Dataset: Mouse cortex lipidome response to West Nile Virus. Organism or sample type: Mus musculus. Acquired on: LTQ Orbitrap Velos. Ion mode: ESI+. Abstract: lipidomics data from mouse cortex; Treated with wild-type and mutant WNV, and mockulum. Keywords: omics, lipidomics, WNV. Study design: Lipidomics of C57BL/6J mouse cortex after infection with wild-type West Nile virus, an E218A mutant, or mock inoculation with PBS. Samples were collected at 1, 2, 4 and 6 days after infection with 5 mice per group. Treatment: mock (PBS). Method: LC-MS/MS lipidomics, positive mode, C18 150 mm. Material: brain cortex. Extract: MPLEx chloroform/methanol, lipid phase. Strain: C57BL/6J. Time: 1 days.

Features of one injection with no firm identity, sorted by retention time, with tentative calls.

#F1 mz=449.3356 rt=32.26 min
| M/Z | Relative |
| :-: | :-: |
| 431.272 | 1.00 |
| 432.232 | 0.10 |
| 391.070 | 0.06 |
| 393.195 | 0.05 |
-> Tentative composition C26H45N2O4+. This scan alone may not settle the call. Much of the strong signal is not assigned to this ion.

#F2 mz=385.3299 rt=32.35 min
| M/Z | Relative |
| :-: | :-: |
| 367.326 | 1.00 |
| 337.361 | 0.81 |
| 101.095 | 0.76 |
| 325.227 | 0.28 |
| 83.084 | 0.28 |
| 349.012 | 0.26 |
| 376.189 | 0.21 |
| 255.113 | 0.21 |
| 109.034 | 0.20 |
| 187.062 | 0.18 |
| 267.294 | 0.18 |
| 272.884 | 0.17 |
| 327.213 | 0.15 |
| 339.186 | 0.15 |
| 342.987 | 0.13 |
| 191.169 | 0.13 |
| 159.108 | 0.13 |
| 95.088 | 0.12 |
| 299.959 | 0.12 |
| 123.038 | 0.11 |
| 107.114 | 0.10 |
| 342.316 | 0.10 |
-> Tentative composition C23H45O4+.

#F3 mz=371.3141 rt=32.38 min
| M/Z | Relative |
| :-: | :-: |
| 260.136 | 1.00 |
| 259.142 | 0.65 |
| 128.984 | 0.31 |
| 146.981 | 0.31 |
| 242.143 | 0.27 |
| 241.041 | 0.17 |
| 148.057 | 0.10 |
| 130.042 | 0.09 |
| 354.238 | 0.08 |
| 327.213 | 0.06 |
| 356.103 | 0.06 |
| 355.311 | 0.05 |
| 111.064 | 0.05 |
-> Composition C22H43O4+; not identified further. This scan alone may not settle the call. Much of the strong signal is not assigned to this ion.

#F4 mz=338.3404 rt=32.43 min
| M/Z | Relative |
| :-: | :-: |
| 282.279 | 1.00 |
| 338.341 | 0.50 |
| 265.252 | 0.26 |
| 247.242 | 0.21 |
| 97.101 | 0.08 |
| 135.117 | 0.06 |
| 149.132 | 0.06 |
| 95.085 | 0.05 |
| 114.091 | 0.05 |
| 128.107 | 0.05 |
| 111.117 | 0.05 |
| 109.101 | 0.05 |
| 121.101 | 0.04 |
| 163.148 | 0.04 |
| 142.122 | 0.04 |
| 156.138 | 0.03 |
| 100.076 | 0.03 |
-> C22H44NO+; most likely C22H43NO as [M+H]+. No structure assigned. (p = 0.95).
Fragment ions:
- 95.085 C7H11+
- 97.101 C7H13+
- 109.101 C8H13+
- 111.117 C8H15+
- 114.091 C6H12NO+
- 121.101 C9H13+
- 128.107 C7H14NO+
- 135.117 C10H15+
- 149.132 C11H17+
- 163.148 C12H19+
- 265.252 C18H33O+
- 282.279 C18H36NO+
- 338.341 C22H44NO+ (precursor)
Candidates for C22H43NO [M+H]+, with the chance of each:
- N-tert-butyloctadec-9-enamide, CCCCCCCCC=CCCCCCCCC(=O)NC(C)(C)C (12%)
- not listed (88%)

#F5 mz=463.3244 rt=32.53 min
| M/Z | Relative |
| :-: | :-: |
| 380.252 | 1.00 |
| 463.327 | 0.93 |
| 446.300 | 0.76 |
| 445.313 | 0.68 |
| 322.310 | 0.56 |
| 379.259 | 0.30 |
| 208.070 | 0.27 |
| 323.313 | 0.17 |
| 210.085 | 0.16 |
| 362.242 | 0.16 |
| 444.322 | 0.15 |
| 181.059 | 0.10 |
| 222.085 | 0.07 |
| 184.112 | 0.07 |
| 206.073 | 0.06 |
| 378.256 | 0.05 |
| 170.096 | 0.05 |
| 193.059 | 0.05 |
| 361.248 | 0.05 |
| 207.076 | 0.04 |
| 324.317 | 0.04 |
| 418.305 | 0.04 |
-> Losses from the precursor: NH3 to 446.300. Fragments with one fitting formula: 170.096 C12H12N+. Tentative formulas, best first: C23H44N4NaO4+ 0.25.

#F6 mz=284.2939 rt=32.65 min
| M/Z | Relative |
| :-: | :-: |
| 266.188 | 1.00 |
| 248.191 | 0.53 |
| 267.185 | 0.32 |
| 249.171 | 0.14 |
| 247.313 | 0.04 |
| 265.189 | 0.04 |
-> Tentative composition C18H38NO+. Much of the strong signal is not assigned to this ion.

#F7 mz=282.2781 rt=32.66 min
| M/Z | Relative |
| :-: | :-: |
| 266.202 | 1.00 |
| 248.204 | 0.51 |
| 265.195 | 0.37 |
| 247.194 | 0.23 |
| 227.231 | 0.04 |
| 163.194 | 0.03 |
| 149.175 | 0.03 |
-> Tentative composition C18H36NO+. Much of the strong signal is not assigned to this ion.

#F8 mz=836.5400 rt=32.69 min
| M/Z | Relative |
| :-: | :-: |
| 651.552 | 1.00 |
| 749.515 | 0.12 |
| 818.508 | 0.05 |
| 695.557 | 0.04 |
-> Tentative composition C46H79NO10P+. This scan alone may not settle the call. (p = 0.70).
Fragment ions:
- 651.552 C40H75O6+

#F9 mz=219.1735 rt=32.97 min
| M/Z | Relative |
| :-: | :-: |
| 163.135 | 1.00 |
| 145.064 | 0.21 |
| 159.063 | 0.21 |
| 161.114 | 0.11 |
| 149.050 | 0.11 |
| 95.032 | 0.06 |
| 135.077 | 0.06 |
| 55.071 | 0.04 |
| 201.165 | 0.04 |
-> Tentative composition C15H23O+. The call may need more than this one scan. Much of the strong signal is not assigned to this ion.

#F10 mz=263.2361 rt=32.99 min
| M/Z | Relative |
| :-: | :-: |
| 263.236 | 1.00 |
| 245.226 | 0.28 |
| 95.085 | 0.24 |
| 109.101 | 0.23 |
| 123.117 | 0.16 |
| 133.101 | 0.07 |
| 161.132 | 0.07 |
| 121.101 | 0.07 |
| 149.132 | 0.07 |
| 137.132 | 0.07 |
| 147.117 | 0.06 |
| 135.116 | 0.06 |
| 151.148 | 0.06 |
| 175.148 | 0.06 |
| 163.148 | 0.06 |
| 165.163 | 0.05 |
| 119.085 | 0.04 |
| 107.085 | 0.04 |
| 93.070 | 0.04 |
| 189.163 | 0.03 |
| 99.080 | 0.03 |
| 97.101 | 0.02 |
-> Composition C18H31O+; not identified further. (p = 1.00).
Fragment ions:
- 93.070 C7H9+
- 95.085 C7H11+
- 97.101 C7H13+
- 99.080 C6H11O+
- 107.085 C8H11+
- 109.101 C8H13+
- 119.085 C9H11+
- 121.101 C9H13+
- 123.117 C9H15+
- 133.101 C10H13+
- 135.116 C10H15+
- 137.132 C10H17+
- 147.117 C11H15+
- 149.132 C11H17+
- 151.148 C11H19+
- 161.132 C12H17+
- 163.148 C12H19+
- 165.163 C12H21+
- 175.148 C13H19+
- 189.163 C14H21+
- 245.226 C18H29+
- 263.236 C18H31O+ (precursor)

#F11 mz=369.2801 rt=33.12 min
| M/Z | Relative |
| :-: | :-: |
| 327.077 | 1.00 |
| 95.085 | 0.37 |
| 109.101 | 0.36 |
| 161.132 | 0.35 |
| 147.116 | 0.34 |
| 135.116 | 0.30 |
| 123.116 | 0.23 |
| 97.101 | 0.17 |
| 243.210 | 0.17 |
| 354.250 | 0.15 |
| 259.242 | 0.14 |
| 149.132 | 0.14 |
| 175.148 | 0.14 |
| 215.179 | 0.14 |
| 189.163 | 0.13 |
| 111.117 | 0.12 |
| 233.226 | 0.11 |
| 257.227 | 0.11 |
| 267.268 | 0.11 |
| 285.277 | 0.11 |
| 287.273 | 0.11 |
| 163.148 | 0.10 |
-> Fragments with one fitting formula: 163.148 C12H19+, 161.132 C12H17+, 149.132 C11H17+, 147.116 C11H15+, 135.116 C10H15+, 123.116 C9H15+, 111.117 C8H15+, 109.101 C8H13+, 97.101 C7H13+, 95.085 C7H11+.

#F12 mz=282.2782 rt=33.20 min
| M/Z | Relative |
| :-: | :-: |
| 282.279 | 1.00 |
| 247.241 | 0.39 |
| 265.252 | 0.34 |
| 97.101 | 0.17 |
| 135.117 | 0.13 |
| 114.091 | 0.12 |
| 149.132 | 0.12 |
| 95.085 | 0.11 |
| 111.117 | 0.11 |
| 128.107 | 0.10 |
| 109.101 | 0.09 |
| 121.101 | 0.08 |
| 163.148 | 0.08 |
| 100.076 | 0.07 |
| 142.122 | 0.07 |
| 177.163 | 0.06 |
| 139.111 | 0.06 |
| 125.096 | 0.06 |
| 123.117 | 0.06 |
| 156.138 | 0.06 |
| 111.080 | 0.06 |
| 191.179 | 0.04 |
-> A weak lead: FA 18:1 amide, C18H35NO, [M+H]+. (p = 0.50).
Fragment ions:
- 95.085 C7H11+
- 97.101 C7H13+
- 100.076 C5H10NO+
- 109.101 C8H13+
- 111.080 C7H11O+
- 111.117 C8H15+
- 114.091 C6H12NO+
- 121.101 C9H13+
- 123.117 C9H15+
- 125.096 C8H13O+
- 128.107 C7H14NO+
- 135.117 C10H15+
- 139.111 C9H15O+
- 142.122 C8H16NO+
- 149.132 C11H17+
- 156.138 C9H18NO+
- 247.241 C18H31+
- 265.252 C18H33O+
- 282.279 C18H36NO+ (precursor)

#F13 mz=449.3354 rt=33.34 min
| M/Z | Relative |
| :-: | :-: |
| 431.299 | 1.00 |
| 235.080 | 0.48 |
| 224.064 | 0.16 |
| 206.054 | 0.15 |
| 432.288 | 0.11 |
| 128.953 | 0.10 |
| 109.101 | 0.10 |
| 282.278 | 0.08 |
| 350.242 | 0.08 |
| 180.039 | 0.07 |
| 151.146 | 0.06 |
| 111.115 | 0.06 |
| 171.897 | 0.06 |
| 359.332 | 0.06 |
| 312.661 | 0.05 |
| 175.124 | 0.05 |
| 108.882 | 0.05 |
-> Tentative composition C26H45N2O4+. This scan alone may not settle the call.

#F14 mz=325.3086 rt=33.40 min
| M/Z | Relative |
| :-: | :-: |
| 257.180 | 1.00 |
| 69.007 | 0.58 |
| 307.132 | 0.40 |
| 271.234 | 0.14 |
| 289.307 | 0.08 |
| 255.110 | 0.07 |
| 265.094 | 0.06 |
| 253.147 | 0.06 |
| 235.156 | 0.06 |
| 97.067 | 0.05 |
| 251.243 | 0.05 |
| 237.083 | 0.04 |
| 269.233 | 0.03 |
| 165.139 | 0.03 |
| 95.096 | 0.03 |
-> Tentative composition C21H41O2+. This scan alone may not settle the call. Much of the strong signal is not assigned to this ion.

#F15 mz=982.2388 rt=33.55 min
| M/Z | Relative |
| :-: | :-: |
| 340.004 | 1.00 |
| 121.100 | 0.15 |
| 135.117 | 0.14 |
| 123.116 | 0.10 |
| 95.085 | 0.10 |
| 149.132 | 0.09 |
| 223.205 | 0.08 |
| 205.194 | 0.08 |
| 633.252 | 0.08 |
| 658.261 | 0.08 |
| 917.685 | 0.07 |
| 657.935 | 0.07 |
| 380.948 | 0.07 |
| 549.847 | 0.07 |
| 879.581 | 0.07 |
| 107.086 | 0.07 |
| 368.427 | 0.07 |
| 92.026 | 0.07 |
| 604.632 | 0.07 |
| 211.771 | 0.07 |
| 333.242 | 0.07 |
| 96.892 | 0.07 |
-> Fragments with one fitting formula: 149.132 C11H17+, 135.117 C10H15+, 123.116 C9H15+, 121.100 C9H13+, 107.086 C8H11+, 95.085 C7H11+.

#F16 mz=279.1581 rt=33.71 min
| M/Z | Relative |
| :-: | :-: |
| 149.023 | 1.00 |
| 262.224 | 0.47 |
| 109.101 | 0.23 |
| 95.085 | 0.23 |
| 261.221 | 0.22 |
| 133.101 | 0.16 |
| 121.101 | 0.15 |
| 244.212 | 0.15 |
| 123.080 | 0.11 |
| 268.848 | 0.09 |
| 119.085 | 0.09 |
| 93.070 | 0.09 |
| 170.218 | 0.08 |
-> C16H23O4+; most likely C16H22O4 as [M+H]+. No structure assigned. Likely class: Benzene and substituted derivatives. This scan alone may not settle the call. (p = 0.93).
Fragment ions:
- 93.070 C7H9+
- 95.085 C7H11+
- 109.101 C8H13+
- 119.085 C9H11+
- 121.101 C9H13+
- 123.080 C8H11O+
- 133.101 C10H13+
- 149.023 C8H5O3+
Candidates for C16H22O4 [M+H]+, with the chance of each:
- Dibutyl phthalate, CCCCOC(=O)c1ccccc1C(=O)OCCCC (30%)
- Diisobutyl phthalate, CC(C)COC(=O)c1ccccc1C(=O)OCC(C)C (5%)
- not listed (65%)

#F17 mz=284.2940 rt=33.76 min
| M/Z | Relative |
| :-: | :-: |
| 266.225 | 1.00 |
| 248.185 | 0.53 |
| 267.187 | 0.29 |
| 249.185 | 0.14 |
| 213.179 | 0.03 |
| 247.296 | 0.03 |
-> Tentative composition C18H38NO+. This scan alone may not settle the call. Much of the strong signal is not assigned to this ion.

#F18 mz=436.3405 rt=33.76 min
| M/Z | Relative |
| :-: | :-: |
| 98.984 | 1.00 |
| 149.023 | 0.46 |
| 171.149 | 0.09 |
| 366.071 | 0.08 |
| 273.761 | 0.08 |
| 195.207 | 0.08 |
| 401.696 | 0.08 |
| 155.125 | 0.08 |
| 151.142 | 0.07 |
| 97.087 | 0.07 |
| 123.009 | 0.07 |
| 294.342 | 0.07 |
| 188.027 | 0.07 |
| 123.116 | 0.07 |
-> Tentative composition C26H46NO4+. Much of the strong signal is not assigned to this ion.

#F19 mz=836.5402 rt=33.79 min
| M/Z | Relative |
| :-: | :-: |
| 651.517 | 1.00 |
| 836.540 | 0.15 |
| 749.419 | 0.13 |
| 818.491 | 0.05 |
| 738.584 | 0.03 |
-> Composition C46H79NO10P+; not identified further. Likely class: Glycerophospholipids. This scan alone may not settle the call. (p = 0.98).
Fragment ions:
- 651.517 C39H71O7+
- 836.540 C46H79NO10P+ (precursor)

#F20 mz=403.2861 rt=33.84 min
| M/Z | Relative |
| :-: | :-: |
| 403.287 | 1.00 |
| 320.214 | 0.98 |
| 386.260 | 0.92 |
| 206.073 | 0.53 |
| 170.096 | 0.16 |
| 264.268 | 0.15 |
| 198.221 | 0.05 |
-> Losses from the precursor: NH3 to 386.260. Fragments with one fitting formula: 170.096 C12H12N+. Tentative formulas, best first: C25H40ClN2+ 0.32.

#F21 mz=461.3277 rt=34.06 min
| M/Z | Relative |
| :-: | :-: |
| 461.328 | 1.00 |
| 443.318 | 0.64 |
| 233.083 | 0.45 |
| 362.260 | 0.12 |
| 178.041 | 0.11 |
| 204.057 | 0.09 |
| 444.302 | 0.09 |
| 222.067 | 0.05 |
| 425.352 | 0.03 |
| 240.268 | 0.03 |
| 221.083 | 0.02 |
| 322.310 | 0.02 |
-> Losses from the precursor: NH3 to 444.302, H2O to 443.318. Tentative formulas, best first: C28H46ClN2O+ 0.37.

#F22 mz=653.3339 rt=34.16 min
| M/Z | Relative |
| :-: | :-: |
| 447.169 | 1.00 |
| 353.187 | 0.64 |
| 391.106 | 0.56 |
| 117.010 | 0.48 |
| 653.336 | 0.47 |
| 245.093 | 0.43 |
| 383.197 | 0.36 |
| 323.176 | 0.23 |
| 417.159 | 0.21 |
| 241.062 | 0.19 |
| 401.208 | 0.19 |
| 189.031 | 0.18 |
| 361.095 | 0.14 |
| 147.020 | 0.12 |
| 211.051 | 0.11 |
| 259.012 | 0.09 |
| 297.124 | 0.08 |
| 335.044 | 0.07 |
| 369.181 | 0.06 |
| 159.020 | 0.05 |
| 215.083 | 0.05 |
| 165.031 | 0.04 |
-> Tentative composition C34H55O8P2+. (p = 0.57).
Fragment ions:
- 147.020 C5H8O3P+
- 159.020 C6H8O3P+
- 165.031 C5H10O4P+
- 189.031 C7H10O4P+
- 211.051 C10H12O3P+
- 215.083 C10H16O3P+
- 241.062 C11H14O4P+
- 245.093 C11H18O4P+
- 259.012 C6H13O7P2+
- 297.124 C15H22O4P+
- 323.176 C18H28O3P+
- 335.044 C12H17O7P2+
- 353.187 C19H30O4P+
- 361.095 C15H23O6P2+
- 369.181 C19H30O5P+
- 383.197 C20H32O5P+
- 391.106 C16H25O7P2+
- 417.159 C19H31O6P2+
- 447.169 C20H33O7P2+
- 653.336 C34H55O8P2+ (precursor)
